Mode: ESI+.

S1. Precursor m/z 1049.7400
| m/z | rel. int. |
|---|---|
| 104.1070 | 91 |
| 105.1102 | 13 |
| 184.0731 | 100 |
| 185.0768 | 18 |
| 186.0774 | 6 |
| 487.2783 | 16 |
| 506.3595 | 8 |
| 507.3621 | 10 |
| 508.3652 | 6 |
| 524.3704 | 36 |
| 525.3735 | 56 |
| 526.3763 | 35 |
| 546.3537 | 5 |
The ion is C52H109N2O14P2+. The selected precursor is its M+2 isotope peak. Confidence 0.91. Elutes at 22.8 min.

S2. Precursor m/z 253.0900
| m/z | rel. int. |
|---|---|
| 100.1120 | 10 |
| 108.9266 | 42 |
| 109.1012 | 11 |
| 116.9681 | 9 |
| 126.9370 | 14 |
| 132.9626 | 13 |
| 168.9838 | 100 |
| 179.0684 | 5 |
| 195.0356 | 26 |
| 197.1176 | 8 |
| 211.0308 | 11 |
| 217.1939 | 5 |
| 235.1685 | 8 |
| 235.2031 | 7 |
Small ions: 109.1012 C8H13+. No formula scored well. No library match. Elutes at 22.4 min.

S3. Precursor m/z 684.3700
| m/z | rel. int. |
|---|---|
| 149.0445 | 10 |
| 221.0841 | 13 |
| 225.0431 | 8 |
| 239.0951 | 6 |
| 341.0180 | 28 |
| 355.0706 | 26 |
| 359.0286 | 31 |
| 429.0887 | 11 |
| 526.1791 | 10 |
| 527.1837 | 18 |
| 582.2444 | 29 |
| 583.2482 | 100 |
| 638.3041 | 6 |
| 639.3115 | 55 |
Likely siloxane background ion. Confidence 0.95. Elutes at 21.3 min.

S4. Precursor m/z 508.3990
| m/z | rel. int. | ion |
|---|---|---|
| 95.0857 | 5 | C7H11+ |
| 104.1069 | 69 | C5H14NO+ |
| 125.0000 | 18 |  |
| 149.0230 | 70 | C8H5O3+ |
| 155.0106 | 8 |  |
| 163.0153 | 26 |  |
| 164.0192 | 8 |  |
| 167.0342 | 9 | C8H7O4+ |
| 181.0260 | 7 |  |
| 184.0728 | 19 | C9H12O4+• |
| 367.3199 | 100 | C23H43O3+ (loss of C7H11NO2) |
| 447.2884 | 10 |  |
| 448.2895 | 84 |  |
| 449.2906 | 26 |  |
Ion formula probably C30H54NO5+. This scan alone may not settle the call. Confidence 0.75. Elutes at 23.4 min.

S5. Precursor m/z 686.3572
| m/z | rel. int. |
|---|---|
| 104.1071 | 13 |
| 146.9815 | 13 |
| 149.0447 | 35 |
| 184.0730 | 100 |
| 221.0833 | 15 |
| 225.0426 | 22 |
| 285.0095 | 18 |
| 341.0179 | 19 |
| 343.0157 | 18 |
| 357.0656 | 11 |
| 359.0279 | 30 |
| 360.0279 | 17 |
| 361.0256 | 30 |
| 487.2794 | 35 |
Small ions: 104.1071 C5H14NO+. No formula scored well. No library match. Elutes at 22.4 min.

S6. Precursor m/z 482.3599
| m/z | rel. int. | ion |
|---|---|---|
| 104.1070 | 100 | C5H14NO+ |
| 124.9997 | 4 |  |
| 167.9795 | 5 |  |
| 184.0731 | 18 | C5H15NO4P+ |
| 421.2090 | 10 |  |
| 482.3599 | 39 | C24H53NO6P+ (precursor) |
Probably LPC O-16:0, C24H52NO6P, as [M+H]+. Confidence 0.77. Elutes at 20.9 min.

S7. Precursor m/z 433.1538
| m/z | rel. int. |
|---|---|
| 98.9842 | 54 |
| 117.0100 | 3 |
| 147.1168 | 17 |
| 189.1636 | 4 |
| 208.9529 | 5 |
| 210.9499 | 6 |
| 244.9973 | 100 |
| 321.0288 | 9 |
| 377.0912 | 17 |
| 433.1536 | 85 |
Mass differences fit C4H8 to 377.0912. Small ions: 147.1168 C11H15+. No formula scored well. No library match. Elutes at 20.7 min.

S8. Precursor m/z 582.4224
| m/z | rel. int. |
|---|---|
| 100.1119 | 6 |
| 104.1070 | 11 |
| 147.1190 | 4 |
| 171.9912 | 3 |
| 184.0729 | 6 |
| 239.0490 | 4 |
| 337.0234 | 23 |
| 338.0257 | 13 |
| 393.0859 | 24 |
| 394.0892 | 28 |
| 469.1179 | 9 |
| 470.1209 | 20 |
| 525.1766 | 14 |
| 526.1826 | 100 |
Small ions: 104.1070 C5H14NO+, 100.1119 C6H14N+. No formula scored well. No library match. Elutes at 22.6 min.

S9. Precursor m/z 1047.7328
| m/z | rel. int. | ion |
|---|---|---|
| 104.1070 | 63 | C5H14NO+ |
| 184.0731 | 88 | C5H15NO4P+ |
| 506.3599 | 19 | C26H53NO6P+ |
| 524.3707 | 100 |  |
The ion is C52H109N2O14P2+. Class: Glycerophospholipids. Confidence 0.99. Elutes at 22.7 min.

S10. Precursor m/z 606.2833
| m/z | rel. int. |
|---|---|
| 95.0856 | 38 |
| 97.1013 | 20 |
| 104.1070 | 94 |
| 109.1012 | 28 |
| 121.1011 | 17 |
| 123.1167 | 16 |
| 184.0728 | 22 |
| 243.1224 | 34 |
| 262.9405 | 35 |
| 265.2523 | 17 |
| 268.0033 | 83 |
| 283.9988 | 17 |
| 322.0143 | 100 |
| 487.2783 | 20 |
Small ions: 123.1167 C9H15+, 121.1011 C9H13+, 109.1012 C8H13+, 104.1070 C5H14NO+, 97.1013 C7H13+, 95.0856 C7H11+. Possible markers: 104.1070 (choline). No formula scored well. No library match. Elutes at 22.8 min.

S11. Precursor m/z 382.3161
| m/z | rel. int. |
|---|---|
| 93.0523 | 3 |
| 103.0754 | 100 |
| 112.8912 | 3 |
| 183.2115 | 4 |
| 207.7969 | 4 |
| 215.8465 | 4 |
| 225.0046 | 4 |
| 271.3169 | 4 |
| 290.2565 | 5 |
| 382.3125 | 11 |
Small ions: 103.0754 C5H11O2+. No formula scored well. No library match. Elutes at 22.4 min.

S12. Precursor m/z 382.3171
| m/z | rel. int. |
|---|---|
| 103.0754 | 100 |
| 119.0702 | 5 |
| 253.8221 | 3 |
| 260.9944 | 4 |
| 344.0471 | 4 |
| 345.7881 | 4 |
Small ions: 119.0702 C5H11O3+, 103.0754 C5H11O2+. No formula scored well. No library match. Elutes at 23.4 min.

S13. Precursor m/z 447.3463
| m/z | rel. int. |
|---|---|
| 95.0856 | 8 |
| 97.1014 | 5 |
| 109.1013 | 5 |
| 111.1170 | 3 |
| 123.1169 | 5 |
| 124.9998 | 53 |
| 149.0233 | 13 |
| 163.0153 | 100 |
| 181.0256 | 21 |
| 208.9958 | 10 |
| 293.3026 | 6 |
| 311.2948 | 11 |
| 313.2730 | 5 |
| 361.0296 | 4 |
Ion formula probably C28H47O4+. This scan alone may not settle the call. Some main peaks are unassigned, so the spectrum may be mixed. Elutes at 22.6 min.

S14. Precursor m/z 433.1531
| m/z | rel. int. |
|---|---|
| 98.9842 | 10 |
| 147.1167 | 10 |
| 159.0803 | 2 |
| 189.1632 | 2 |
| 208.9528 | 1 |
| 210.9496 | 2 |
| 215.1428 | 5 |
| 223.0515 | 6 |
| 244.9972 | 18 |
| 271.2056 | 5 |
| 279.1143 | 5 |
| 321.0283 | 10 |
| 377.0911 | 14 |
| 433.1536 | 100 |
Mass differences fit C4H8 to 377.0911. Small ions: 147.1167 C11H15+. Tentative formulas, best first: C24H27NaO4P+, score 0.16. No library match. Elutes at 21.7 min.

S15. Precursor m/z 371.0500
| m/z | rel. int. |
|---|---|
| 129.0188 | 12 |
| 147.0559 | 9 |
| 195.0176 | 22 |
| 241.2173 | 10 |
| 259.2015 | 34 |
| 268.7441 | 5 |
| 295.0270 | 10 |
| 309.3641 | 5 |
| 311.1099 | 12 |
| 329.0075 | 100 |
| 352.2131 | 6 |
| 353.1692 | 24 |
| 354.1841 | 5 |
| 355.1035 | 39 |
Mass differences fit C6H8O6 to 195.0176. Small ions: 129.0188 C5H5O4+. No formula scored well. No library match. Elutes at 23.3 min.

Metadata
Sample origin: Mus musculus
Instrument: LTQ Orbitrap Velos
Time: 2 days
Material: lung
Method: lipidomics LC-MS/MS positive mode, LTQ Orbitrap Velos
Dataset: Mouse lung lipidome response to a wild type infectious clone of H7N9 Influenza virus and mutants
